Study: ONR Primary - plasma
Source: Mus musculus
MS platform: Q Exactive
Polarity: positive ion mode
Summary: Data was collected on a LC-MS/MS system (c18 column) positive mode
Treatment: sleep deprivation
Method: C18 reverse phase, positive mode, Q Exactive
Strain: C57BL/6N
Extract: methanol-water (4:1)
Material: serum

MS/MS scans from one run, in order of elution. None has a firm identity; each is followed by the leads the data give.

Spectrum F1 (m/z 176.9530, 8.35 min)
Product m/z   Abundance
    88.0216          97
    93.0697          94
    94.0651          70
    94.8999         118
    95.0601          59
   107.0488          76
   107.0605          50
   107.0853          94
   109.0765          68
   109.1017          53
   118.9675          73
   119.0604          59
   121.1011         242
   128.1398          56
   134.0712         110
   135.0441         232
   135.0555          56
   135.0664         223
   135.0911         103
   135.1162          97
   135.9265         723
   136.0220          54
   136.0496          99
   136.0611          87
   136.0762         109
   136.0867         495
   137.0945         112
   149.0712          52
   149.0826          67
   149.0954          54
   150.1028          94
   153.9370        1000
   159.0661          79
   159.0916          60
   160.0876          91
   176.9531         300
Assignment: Unassigned.

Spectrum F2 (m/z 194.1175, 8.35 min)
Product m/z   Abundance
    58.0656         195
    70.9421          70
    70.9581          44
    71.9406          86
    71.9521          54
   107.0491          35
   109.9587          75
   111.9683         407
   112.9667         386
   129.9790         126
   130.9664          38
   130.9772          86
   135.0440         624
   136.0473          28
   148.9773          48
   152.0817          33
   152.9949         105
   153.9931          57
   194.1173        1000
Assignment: Tentatively (4-carboxyphenyl)methyl-trimethylazanium, C[N+](C)(C)Cc1ccc(C(=O)O)cc1 (C11H16NO2, [M]+).

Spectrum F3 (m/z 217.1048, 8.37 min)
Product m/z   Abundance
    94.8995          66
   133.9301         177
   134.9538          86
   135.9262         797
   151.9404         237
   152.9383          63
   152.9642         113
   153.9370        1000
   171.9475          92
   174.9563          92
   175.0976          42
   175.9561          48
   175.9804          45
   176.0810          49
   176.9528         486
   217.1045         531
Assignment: Reads as inorganic or metal-containing ion. (p = 0.80)

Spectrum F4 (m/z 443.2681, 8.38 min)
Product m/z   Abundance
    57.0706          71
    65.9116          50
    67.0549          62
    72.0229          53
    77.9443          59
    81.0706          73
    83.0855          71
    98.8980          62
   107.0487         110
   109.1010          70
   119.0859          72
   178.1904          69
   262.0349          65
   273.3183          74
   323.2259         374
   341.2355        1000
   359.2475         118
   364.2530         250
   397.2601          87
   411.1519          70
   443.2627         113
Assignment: Small ions: 119.0859 C9H11+, 109.1010 C8H13+, 83.0855 C6H11+, 67.0549 C5H7+.

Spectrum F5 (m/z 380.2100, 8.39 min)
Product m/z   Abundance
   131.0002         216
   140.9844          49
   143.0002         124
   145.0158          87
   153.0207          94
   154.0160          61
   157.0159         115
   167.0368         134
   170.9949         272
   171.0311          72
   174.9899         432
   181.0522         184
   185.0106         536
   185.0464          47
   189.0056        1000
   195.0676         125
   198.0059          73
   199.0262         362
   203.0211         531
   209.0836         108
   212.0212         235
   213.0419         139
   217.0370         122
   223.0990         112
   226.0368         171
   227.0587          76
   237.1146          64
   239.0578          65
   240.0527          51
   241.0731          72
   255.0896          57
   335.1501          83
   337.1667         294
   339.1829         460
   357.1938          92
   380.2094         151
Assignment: Reads as metal adduct ion. (p = 0.87)

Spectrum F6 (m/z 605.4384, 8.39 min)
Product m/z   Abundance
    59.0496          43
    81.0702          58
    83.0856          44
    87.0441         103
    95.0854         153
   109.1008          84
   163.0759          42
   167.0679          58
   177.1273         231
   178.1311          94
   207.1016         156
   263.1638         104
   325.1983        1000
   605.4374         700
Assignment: Ranked ion formulas (unconfirmed): C34H62NaO7+ (score 0.27, explains 92%). Small ions: 109.1008 C8H13+, 95.0854 C7H11+, 87.0441 C4H7O2+, 81.0702 C6H9+.

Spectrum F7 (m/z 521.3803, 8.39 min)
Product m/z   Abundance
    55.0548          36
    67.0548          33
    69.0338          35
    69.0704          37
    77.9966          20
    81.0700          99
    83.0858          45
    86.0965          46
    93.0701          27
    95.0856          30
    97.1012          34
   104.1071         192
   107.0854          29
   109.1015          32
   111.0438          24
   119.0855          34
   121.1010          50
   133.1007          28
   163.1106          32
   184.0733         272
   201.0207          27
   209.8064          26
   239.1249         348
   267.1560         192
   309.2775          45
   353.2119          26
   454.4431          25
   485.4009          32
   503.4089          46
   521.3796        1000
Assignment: Small ions: 133.1007 C10H13+, 121.1010 C9H13+, 119.0855 C9H11+, 111.0438 C6H7O2+, 109.1015 C8H13+, 107.0854 C8H11+, 104.1071 C5H14NO+, 97.1012 C7H13+, 95.0856 C7H11+, 93.0701 C7H9+, 86.0965 C5H12N+, 83.0858 C6H11+, 81.0700 C6H9+, 69.0704 C5H9+, 69.0338 C4H5O+, 67.0548 C5H7+, 55.0548 C4H7+. Possible markers: 104.1071 (choline).

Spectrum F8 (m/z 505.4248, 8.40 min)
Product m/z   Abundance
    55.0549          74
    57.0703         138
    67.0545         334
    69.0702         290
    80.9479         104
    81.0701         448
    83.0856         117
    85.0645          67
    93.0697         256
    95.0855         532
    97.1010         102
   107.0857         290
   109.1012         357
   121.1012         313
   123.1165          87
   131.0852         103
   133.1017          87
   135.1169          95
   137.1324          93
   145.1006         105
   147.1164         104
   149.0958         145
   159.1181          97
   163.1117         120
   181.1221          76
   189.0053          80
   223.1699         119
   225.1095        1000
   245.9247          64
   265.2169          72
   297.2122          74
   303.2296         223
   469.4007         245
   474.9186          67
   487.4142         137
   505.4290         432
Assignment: Best ion formula, uncertain: C32H57O4+. (p = 0.65).
Peak formulas, by exact mass: 55.0549 = C4H7+ | 57.0703 = C4H9+ | 67.0545 = C5H7+ | 69.0702 = C5H9+ | 81.0701 = C6H9+ | 83.0856 = C6H11+ | 85.0645 = C5H9O+ | 93.0697 = C7H9+ | 95.0855 = C7H11+ | 97.1010 = C7H13+ | 107.0857 = C8H11+ | 109.1012 = C8H13+ | 121.1012 = C9H13+ | 123.1165 = C9H15+ | 131.0852 = C10H11+ | 133.1017 = C10H13+ | 135.1169 = C10H15+ | 137.1324 = C10H17+ | 145.1006 = C11H13+ | 147.1164 = C11H15+ | 149.0958 = C10H13O+ | 163.1117 = C11H15O+ | 181.1221 = C11H17O2+ | 223.1699 = C14H23O2+ | 265.2169 = C17H29O2+ | 487.4142 = C32H55O3+ (H2O lost) | 505.4290 = C32H57O4+ (precursor)

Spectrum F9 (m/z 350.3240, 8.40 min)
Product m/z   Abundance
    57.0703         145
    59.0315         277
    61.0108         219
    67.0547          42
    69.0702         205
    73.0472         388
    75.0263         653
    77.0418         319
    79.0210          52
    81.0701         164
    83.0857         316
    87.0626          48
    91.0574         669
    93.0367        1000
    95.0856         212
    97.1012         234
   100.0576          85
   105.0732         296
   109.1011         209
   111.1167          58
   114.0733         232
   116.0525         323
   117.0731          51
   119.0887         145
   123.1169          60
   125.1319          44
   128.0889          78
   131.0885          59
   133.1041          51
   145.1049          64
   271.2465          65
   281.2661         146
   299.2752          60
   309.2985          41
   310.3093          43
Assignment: Small ions: 123.1169 C9H15+, 111.1167 C8H15+, 109.1011 C8H13+, 97.1012 C7H13+, 95.0856 C7H11+, 83.0857 C6H11+, 81.0701 C6H9+, 69.0702 C5H9+, 57.0703 C4H9+.

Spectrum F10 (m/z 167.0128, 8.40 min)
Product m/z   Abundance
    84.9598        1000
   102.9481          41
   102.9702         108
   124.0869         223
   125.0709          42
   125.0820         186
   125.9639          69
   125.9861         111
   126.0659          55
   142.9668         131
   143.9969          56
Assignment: Reads as inorganic or metal-containing ion. This scan alone may not settle the call. (p = 0.78)

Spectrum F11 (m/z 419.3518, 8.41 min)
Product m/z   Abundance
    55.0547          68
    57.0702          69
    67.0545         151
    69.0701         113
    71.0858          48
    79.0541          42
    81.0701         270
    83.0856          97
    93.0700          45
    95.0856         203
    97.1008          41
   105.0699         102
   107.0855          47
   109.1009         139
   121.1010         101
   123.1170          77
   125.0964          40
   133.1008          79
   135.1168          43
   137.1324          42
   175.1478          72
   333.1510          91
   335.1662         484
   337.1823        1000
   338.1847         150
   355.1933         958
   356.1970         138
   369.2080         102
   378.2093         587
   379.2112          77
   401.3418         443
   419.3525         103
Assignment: Best ion formula, uncertain: C27H47O3+. This ion alone may not settle the call. Some main peaks are unassigned, so the spectrum may be mixed.

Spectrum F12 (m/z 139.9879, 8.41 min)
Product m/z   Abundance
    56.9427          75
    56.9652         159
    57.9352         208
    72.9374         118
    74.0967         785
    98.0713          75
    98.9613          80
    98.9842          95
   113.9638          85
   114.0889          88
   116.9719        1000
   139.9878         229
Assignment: Reads as inorganic or metal-containing ion. This scan alone may not settle the call. (p = 0.78)

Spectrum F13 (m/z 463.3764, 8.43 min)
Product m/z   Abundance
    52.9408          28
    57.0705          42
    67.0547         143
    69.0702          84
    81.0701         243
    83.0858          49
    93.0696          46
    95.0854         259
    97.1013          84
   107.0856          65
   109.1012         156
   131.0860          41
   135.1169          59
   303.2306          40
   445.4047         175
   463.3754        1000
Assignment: Small ions: 135.1169 C10H15+, 131.0860 C10H11+, 109.1012 C8H13+, 107.0856 C8H11+, 97.1013 C7H13+, 95.0854 C7H11+, 93.0696 C7H9+, 83.0858 C6H11+, 81.0701 C6H9+, 69.0702 C5H9+, 67.0547 C5H7+, 57.0705 C4H9+.

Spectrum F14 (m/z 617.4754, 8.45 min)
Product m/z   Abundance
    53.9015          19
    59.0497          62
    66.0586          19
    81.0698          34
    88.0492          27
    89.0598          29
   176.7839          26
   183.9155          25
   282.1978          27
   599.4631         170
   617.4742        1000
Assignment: Ranked ion formulas (unconfirmed): C36H66NaO6+ (score 0.62, explains 61%). The first would be C36H66O6 as [M+Na]+. Under C36H66NaO6+: main product ions: 599.4631 C36H64NaO5+, 81.0698 C6H9+, 59.0497 C3H7O+.

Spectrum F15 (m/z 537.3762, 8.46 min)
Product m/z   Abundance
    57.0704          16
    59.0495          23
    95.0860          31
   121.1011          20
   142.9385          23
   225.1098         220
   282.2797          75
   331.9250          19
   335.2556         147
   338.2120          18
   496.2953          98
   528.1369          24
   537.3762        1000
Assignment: Likely formula C29H54O7 ([M+Na]+, ion C29H54NaO7+). (p = 0.95).
Peak formulas, by exact mass: 57.0704 = C4H9+ | 59.0495 = C3H7O+ | 95.0860 = C7H11+ | 121.1011 = C9H13+ | 225.1098 = C10H18NaO4+ | 335.2556 = C19H36NaO3+ | 537.3762 = C29H54NaO7+ (precursor)
Chance of each structure for C29H54O7 [M+Na]+: CCCCCCCCC(O)C(CCCCCCCC(=O)OC)OC(=O)CCCCCCCCC(=O)O, p=0.09 | something else, p=0.91

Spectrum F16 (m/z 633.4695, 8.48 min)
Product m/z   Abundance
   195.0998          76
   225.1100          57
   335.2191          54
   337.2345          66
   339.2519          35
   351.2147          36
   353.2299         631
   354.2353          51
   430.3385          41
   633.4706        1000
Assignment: Best ion formula, uncertain: C36H66NaO7+. The call may need more than this one scan. (p = 0.55).
Peak formulas, by exact mass: 195.0998 = C9H16NaO3+ | 225.1100 = C10H18NaO4+ | 335.2191 = C18H32NaO4+ | 337.2345 = C18H34NaO4+ | 351.2147 = C18H32NaO5+ | 353.2299 = C18H34NaO5+ | 633.4706 = C36H66NaO7+ (precursor)
